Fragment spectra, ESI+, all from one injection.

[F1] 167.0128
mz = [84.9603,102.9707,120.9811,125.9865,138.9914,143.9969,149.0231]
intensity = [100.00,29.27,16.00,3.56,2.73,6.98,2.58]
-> Reads as inorganic or metal-containing ion. Estimated probability 0.80. Elutes at 7.5 min.

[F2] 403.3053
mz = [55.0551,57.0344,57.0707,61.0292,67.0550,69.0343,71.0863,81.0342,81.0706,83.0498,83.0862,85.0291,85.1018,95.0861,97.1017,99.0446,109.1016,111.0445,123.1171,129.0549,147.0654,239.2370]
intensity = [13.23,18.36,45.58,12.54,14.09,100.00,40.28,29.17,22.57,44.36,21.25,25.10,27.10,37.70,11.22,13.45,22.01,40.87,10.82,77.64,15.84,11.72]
label = ["C4H7+","C3H5O+","C4H9+","C2H5O2+","C5H7+","C4H5O+","C5H11+","C5H5O+","C6H9+","C5H7O+","C6H11+","C4H5O2+","C6H13+","C7H11+","C7H13+","C5H7O2+","C8H13+","C6H7O2+","C9H15+","C6H9O3+","C6H11O4+","C16H31O+"]
-> [M+H]+ of C22H42O6; a weak lead is Span 40, CCCCCCCCCCCCCCCC(=O)OCC(O)C1OCC(O)C1O or something close to it. Likely class: Fatty Acyls. Estimated probability 0.66. Elutes at 7.5 min.
Candidates, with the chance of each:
  Span 40, CCCCCCCCCCCCCCCC(=O)OCC(O)C1OCC(O)C1O as [M+H]+: 66%
  CCCCCCCCCCCCCCCC(=O)OC(C(O)CO)C(O)C(O)CO as [M+H-H2O]+: 7%
  CCCCCCCCCCCCCCCC(=O)OC(CO)C(O)C(O)C(O)CO as [M+H-H2O]+: 6%
  2,3,4,5,6-pentahydroxyhexyl hexadecanoate, CCCCCCCCCCCCCCCC(=O)OCC(O)C(O)C(O)C(O)CO as [M+H-H2O]+: 5%
  CCCCCCCCCCCCCCCC(=O)OC(CO)C1OCC(O)C1O as [M+H]+: 4%
  not listed: 12%

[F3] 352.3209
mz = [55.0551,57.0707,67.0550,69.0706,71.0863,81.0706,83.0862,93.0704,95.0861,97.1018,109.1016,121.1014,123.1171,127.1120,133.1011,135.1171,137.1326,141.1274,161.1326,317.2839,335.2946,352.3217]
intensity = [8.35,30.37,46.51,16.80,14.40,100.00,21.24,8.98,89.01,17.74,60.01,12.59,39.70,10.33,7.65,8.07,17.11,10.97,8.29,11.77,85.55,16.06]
label = ["C4H7+","C4H9+","C5H7+","C5H9+","C5H11+","C6H9+","C6H11+","C7H9+","C7H11+","C7H13+","C8H13+","C9H13+","C9H15+","C8H15O+","C10H13+","C10H15+","C10H17+","C9H17O+","C12H17+","","","C22H42NO2+ (precursor)"]
-> A weak lead: FA 22:3, C22H38O2, [M+NH4]+. Estimated probability 0.51. Elutes at 7.5 min.

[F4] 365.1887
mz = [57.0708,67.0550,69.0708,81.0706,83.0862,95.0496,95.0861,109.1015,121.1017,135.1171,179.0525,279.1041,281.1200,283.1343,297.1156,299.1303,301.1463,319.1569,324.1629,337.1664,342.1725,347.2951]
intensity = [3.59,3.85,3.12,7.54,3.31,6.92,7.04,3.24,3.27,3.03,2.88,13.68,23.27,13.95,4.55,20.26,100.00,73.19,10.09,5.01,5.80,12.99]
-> Low-mass fragments fit 95.0861 C7H11+, 95.0496 C6H7O+, 81.0706 C6H9+. No confident formula. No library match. Elutes at 7.5 min.

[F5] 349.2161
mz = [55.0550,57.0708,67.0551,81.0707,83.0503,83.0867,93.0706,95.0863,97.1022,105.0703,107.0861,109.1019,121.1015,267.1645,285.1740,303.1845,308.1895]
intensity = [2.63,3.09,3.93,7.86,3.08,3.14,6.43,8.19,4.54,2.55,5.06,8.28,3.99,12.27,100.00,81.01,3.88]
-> Low-mass fragments fit 109.1019 C8H13+, 107.0861 C8H11+, 95.0863 C7H11+, 93.0706 C7H9+. No confident formula. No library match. Elutes at 7.6 min.

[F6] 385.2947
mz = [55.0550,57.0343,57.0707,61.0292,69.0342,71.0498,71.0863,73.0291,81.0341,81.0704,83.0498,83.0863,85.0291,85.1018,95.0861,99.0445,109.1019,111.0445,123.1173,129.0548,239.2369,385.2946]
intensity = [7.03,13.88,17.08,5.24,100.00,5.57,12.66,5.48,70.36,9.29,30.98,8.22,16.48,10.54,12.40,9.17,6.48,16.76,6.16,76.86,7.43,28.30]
label = ["C4H7+","C3H5O+","C4H9+","C2H5O2+","C4H5O+","C4H7O+","C5H11+","C3H5O2+","C5H5O+","C6H9+","C5H7O+","C6H11+","C4H5O2+","C6H13+","C7H11+","C5H7O2+","C8H13+","C6H7O2+","C9H15+","C6H9O3+","","C22H41O5+ (precursor)"]
-> [M+H-H2O]+ of C22H42O6; a weak lead is Span 40, CCCCCCCCCCCCCCCC(=O)OCC(O)C1OCC(O)C1O or something close to it. Likely class: Fatty Acyls. Estimated probability 0.64. Elutes at 7.6 min.
Candidates, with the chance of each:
  Span 40, CCCCCCCCCCCCCCCC(=O)OCC(O)C1OCC(O)C1O as [M+H-H2O]+: 64%
  CCCCCCCCCCCCCCCC(=O)OC1COC2C(O)COC12 as [M+H]+: 18%
  not listed: 18%

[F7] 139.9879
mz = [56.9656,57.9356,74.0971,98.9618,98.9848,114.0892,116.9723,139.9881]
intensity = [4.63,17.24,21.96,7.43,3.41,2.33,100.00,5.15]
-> Reads as inorganic or metal-containing ion. Estimated probability 0.80. Elutes at 7.6 min.

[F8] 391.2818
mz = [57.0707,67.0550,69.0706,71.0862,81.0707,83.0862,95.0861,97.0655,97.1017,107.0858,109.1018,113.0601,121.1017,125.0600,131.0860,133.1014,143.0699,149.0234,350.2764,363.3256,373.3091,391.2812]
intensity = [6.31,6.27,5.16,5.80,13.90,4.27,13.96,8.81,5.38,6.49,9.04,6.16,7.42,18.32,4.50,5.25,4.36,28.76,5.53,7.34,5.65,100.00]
label = ["C4H9+","C5H7+","C5H9+","C5H11+","C6H9+","C6H11+","C7H11+","C6H9O+","C7H13+","C8H11+","C8H13+","C6H9O2+","C9H13+","C7H9O2+","C10H11+","C10H13+","C7H11O3+","","","","","C22H40NaO4+ (precursor)"]
-> Ion formula C22H40NaO4+; adduct and structure open. Another ion of the same compound would help confirm this. Estimated probability 0.98. Elutes at 7.7 min.

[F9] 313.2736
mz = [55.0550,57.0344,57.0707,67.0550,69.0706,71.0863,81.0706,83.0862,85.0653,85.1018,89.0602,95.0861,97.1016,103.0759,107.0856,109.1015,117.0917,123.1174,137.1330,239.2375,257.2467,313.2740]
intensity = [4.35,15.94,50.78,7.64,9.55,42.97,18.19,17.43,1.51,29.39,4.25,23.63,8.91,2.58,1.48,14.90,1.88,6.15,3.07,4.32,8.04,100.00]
label = ["C4H7+","C3H5O+","C4H9+","C5H7+","C5H9+","C5H11+","C6H9+","C6H11+","","C6H13+","","C7H11+","C7H13+","C5H11O2+","","C8H13+","","C9H15+","C10H17+","C16H31O+ (C3H6O2 lost)","","C19H37O3+ (precursor)"]
-> Probably MG 16:0, C19H38O4, as [M+H-H2O]+. Estimated probability 0.84. Elutes at 7.7 min.

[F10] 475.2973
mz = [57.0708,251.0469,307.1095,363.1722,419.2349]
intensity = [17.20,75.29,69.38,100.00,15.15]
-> Ion formula C28H44O4P+; adduct and structure open. Elutes at 7.7 min.

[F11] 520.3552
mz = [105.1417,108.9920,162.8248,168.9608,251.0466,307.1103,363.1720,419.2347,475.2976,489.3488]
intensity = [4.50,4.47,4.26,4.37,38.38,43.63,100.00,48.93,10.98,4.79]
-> Best ion formula, uncertain: C30H51NO4P+. Elutes at 7.7 min.

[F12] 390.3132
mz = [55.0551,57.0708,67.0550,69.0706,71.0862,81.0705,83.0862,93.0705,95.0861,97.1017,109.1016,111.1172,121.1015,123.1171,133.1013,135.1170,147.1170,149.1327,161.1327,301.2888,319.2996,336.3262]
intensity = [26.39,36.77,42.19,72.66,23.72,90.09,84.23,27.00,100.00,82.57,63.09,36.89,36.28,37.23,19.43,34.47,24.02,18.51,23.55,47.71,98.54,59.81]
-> Low-mass fragments fit 161.1327 C12H17+, 149.1327 C11H17+, 147.1170 C11H15+, 135.1170 C10H15+, 133.1013 C10H13+, 123.1171 C9H15+, 121.1015 C9H13+, 111.1172 C8H15+, 109.1016 C8H13+, 97.1017 C7H13+, 95.0861 C7H11+, 93.0705 C7H9+, 83.0862 C6H11+, 81.0705 C6H9+, 71.0862 C5H11+, 69.0706 C5H9+. No confident formula. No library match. Elutes at 7.7 min.

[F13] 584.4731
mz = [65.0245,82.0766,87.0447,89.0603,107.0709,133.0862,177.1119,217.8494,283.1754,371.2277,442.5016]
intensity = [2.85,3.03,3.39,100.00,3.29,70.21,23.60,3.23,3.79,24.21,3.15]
label = ["","","","C4H9O2+","","C6H13O3+","C8H17O4+","","","",""]
-> [M+NH4]+ of C30H62O9; a weak lead is CCCCCCCCCCCCCCOCCOCCOCCOCCOCCOCCOCCOCCO or something close to it. Likely class: Organooxygen compounds. Estimated probability 0.60. Elutes at 7.7 min.
Candidates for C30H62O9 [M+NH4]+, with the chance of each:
  CCCCCCCCCCCCCCOCCOCCOCCOCCOCCOCCOCCOCCO: 60%
  not listed: 40%

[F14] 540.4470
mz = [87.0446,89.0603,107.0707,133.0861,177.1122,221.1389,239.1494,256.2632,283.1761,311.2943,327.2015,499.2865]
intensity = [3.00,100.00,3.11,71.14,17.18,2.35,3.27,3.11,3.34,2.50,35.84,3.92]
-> [M+NH4]+ of C28H58O8; a weak lead is CCCCCCCCCCCCCCOCCOCCOCCOCCOCCOCCOCCO or something close to it. Likely class: Organooxygen compounds. Estimated probability 0.61. Elutes at 7.7 min.
Candidates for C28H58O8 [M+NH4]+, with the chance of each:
  CCCCCCCCCCCCCCOCCOCCOCCOCCOCCOCCOCCO: 61%
  not listed: 39%

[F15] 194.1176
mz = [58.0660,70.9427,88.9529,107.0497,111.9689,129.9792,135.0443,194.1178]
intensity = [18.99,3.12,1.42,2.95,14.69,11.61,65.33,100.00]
label = ["C3H8N+","","","C7H7O+ (C4H9NO lost)","","","C8H7O2+ (C3H9N lost)","C11H16NO2+ (precursor)"]
-> Tentatively (4-carboxyphenyl)methyl-trimethylazanium, C[N+](C)(C)Cc1ccc(C(=O)O)cc1 (C11H16NO2, [M]+). Estimated probability 0.58. Elutes at 7.8 min.
Candidates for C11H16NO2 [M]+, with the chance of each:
  (4-carboxyphenyl)methyl-trimethylazanium, C[N+](C)(C)Cc1ccc(C(=O)O)cc1: 58%
  (3-carboxyphenyl)methyl-trimethylazanium, C[N+](C)(C)Cc1cccc(C(=O)O)c1: 6%
  not listed: 36%

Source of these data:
Organism: Homo sapiens
MS platform: Q Exactive
Sample metadata: material: cerebrospinal fluid; extract: methanol-water (4:1); method: C18 reverse phase, positive mode, Q Exactive; clinical group: healthy
Title: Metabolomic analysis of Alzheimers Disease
